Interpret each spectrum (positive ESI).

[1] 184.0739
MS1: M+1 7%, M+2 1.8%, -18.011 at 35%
50.0668:5 54.9094:4 86.0972:30[C5H12N+] 121.1013:6 125.0005:31[C2H6O4P+] 138.1132:5 184.0743:100[C5H15NO4P+ (precursor)]
What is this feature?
Tentative composition C5H15NO4P+. Likely class: Organic phosphoric acids and derivatives. tR 11.4 min. Energy setting: 35.

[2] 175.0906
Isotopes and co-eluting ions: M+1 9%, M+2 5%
80.9854:4 86.0069:7[C3H4NS+] 88.0225:95[C3H6NS+] 130.0329:100[C5H8NOS+] 175.0912:5[C7H15N2OS+ (precursor)]
Best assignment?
[M+H]+ of C7H14N2OS; best candidate, uncertain: N,N-dimethylmorpholine-4-carbothioamide, CN(C)C(=S)N1CCOCC1. tR 11.4 min. Energy setting: 35.
Structure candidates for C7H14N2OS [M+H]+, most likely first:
  N,N-dimethylmorpholine-4-carbothioamide, CN(C)C(=S)N1CCOCC1 59%
  other 41%

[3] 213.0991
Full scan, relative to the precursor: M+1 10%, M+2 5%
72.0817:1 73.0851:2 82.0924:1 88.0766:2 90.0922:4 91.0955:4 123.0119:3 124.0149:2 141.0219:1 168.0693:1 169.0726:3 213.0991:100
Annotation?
Ion formula C7H18NO4S+; adduct and structure open. Likely class: Organic sulfonic acids and derivatives. What was isolated is the M+1 isotope of that ion. tR 11.5 min. Energy setting: 35.

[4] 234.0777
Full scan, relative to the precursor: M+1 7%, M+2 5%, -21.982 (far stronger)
54.8988:3 111.0449:4[C6H7O2+] 112.0738:21[C4H11NNaO+] 115.9368:5 144.9936:100[C3H6NaO3S+] 155.0714:7 173.0823:13 217.1079:22 234.0764:25[C7H17NNaO4S+ (precursor)]
Identity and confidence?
[M+Na]+ of C7H17NO4S; best candidate, uncertain: C[N+](C)(CCO)CCCS(=O)(=O)[O-]. Likely class: Organic sulfonic acids and derivatives. tR 11.5 min. Energy setting: 35.
Structure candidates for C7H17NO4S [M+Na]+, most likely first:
  C[N+](C)(CCO)CCCS(=O)(=O)[O-] 59%
  other 41%

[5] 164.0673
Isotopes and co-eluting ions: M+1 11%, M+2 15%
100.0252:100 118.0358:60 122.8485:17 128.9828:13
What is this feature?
Probably not a sample metabolite as such: magnesium adduct ion, MgC6H10N3O+. This scan alone may not settle the call. tR 11.6 min. Energy setting: 35.

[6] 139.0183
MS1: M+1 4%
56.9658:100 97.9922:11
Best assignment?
Probably not a sample metabolite as such: calcium adduct ion, CaC4H7N2O+. This scan alone may not settle the call. tR 11.6 min. Energy setting: 40.

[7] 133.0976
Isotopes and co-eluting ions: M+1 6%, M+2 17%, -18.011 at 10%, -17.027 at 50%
63.9909:3 70.0660:100[C4H8N+] 88.0224:23 88.1087:3 115.0875:10[C5H11N2O+] 116.0712:81[C5H10NO2+]
Annotation?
[M+H]+ of C5H12N2O2, probably Ornithine, NCCCC(N)C(=O)O. Likely class: Carboxylic acids and derivatives. tR 11.7 min. Energy setting: 35.
Structure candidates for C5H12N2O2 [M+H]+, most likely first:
  Ornithine, NCCCC(N)C(=O)O 82%
  other 18%

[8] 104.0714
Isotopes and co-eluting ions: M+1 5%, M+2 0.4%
57.0345:21[C3H5O+] 58.0661:5[C3H8N+] 61.9146:5 75.0450:6[C3H7O2+] 80.9678:6 86.0609:100[C4H8NO+] 104.0714:81[C4H10NO2+ (precursor)]
What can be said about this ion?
[M+H]+ of C4H9NO2; best candidate, uncertain: 3-aminoisobutanoic acid, CC(CN)C(=O)O. tR 11.8 min. Energy setting: 35.
Structure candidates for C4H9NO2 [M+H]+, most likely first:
  3-aminoisobutanoic acid, CC(CN)C(=O)O 62%
  other 38%

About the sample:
Organism: Mus musculus
Mass spectrometer: Thermo Q Exactive Orbitrap
Genotype: Akita diabetic dam
Material: fetal heart
Health: diabetic pregnancy (hyperglycemic)
Treatment: 13C-glucose infusion of dam for 3 hours
Time: embryonic day 10
Data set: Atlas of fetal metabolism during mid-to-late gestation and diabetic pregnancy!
